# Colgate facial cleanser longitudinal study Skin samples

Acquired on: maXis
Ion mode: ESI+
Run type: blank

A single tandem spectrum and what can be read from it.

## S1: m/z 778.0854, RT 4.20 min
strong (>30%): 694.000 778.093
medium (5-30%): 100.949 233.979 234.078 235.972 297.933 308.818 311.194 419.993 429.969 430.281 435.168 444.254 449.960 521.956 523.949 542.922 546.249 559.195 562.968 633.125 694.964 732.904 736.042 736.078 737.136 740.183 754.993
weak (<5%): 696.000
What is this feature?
Neutral losses: C2H2O to 736.078, C3H6 to 736.042. No confident formula. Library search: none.
